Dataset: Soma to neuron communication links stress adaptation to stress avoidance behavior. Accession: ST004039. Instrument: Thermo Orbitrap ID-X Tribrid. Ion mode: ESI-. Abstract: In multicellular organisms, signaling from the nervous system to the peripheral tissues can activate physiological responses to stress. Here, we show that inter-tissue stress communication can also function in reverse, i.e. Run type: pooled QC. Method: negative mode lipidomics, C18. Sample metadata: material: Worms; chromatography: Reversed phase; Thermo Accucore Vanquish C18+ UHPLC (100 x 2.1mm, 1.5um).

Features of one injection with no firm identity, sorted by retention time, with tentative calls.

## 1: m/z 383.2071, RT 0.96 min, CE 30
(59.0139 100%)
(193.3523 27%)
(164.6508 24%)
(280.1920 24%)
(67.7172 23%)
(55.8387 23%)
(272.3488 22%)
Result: Composition C20H31O7-; not identified further. This ion alone may not settle the call. The spectrum may be mixed.

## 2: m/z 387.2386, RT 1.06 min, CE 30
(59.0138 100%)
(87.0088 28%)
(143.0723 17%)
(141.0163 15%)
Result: Ion formula probably C20H35O7-. This ion alone may not settle the call. Estimated probability 0.89. The spectrum may be mixed.
Peaks:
143.0723: C7H11O3-
87.0088: C3H3O3-
59.0138: C2H3O2-

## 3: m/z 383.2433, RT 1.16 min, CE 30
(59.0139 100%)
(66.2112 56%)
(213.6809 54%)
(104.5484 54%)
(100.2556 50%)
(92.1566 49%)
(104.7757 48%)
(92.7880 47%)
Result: Composition C21H35O6-; not identified further. This scan alone may not settle the call. Some main peaks are unassigned, so the spectrum may be mixed. The spectrum may be mixed.

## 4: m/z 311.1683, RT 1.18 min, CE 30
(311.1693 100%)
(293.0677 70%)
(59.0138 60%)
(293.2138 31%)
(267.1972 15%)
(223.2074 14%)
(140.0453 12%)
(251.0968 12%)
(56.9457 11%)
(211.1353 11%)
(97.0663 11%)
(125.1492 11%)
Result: No confident formula. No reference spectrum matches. The spectrum may be mixed.

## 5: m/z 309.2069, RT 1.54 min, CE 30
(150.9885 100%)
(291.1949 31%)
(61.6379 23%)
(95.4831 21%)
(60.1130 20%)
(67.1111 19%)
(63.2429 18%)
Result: Ion formula probably C18H29O4-. This scan alone may not settle the call. Some main peaks are unassigned, so the spectrum may be mixed. The spectrum may be mixed.

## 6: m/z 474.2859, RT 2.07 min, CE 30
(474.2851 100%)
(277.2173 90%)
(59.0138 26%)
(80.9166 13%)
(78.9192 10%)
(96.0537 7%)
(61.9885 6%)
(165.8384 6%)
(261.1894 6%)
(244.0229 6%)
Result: Ranked ion formulas (unconfirmed): C27H40NO6- 0.72. Top candidate: [M-H]- of C27H41NO6. Under C27H40NO6-: assigned ions: 277.2173 C18H29O2-, 59.0138 C2H3O2-. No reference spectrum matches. The spectrum may be mixed.

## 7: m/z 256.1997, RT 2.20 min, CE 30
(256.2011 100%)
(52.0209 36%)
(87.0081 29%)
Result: Composition C15H27O3-; not identified further. What was isolated is the M+1 isotope of that ion. The spectrum may be mixed.

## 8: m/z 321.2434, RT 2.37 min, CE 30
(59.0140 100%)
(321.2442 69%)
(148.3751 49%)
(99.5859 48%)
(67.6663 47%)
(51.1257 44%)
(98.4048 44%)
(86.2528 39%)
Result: Composition C20H33O3-; not identified further. This scan alone may not settle the call. Some main peaks are unassigned, so the spectrum may be mixed. The spectrum may be mixed.

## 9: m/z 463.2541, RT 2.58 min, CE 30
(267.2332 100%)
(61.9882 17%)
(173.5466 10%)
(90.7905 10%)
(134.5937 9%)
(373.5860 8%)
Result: Ion formula probably C22H39O10-. This ion alone may not settle the call. Estimated probability 0.83. The spectrum may be mixed.
Peaks:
267.2332: C17H31O2-

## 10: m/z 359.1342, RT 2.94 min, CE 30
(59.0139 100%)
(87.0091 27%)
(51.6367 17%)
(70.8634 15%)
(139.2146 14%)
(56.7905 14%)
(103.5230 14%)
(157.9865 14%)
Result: Composition C16H23O9-; not identified further. Estimated probability 0.97. The spectrum may be mixed.
Peaks:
87.0091: C3H3O3-
59.0139: C2H3O2-

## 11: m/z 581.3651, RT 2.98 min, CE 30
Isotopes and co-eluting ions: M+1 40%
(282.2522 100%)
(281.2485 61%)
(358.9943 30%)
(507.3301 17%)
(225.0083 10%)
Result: Composition C28H55NO9P-; not identified further. What was isolated is the M+1 isotope of that ion.

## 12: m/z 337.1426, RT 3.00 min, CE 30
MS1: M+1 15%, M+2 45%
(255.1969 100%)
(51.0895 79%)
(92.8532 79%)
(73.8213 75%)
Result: Ion formula probably C15H26ClO6-. This ion alone may not settle the call. Some main peaks are unassigned, so the spectrum may be mixed.

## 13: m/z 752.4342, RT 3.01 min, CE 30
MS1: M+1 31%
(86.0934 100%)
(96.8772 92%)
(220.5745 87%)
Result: Ion formula probably C36H67NO13P-. This ion alone may not settle the call. Some main peaks are unassigned, so the spectrum may be mixed.

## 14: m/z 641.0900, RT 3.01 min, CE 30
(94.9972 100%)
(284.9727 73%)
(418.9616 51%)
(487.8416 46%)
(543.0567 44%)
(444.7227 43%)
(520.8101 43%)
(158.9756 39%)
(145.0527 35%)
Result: Reads as inorganic or metal-containing ion. Estimated probability 0.65. The spectrum may be mixed.

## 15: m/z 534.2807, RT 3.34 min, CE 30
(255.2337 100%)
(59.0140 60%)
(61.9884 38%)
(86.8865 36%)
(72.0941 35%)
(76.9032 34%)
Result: Ion formula probably C23H46NNaO9P-. Class: Glycerophospholipids. This ion alone may not settle the call. Estimated probability 0.85.
Peaks:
255.2337: C16H31O2-
59.0140: C2H3O2-

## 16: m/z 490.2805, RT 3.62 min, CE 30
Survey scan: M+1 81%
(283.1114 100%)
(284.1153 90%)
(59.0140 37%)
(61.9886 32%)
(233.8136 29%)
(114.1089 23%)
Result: Ion formula probably C28H42O5P-. What was isolated is the M+1 isotope of that ion.

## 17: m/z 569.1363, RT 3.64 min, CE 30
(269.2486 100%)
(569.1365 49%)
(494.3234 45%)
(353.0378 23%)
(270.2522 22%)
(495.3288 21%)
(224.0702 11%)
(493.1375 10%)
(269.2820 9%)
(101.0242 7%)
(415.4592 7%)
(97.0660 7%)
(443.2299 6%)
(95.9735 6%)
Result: No confident formula. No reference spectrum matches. The spectrum may be mixed.

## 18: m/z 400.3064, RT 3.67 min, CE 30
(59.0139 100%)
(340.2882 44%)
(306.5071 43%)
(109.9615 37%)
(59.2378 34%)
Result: Composition C22H42NO5-; not identified further.

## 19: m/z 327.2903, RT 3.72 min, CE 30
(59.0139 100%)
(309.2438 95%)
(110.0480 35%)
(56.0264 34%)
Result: Ion formula probably C20H39O3-. Estimated probability 0.52. The spectrum may be mixed.
Peaks:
59.0139: C2H3O2-

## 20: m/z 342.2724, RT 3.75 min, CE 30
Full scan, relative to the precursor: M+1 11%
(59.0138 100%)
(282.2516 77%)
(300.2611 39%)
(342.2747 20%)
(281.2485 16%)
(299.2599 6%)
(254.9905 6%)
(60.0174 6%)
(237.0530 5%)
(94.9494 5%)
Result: Composition C20H37O4-; not identified further. What was isolated is the M+1 isotope of that ion. Estimated probability 0.98.

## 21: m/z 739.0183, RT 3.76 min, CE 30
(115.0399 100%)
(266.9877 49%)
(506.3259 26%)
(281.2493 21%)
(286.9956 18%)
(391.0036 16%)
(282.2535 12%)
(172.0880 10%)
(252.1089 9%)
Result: No confident formula. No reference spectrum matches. The spectrum may be mixed.

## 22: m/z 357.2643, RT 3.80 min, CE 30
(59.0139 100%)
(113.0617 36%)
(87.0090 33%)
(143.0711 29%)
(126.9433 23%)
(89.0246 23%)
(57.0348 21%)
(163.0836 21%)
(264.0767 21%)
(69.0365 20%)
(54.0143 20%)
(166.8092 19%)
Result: Ion formula probably C20H37O5-. Estimated probability 0.75. The spectrum may be mixed.
Peaks:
143.0711: C7H11O3-
113.0617: C6H9O2-
89.0246: C3H5O3-
87.0090: C3H3O3-
59.0139: C2H3O2-
57.0348: C3H5O-
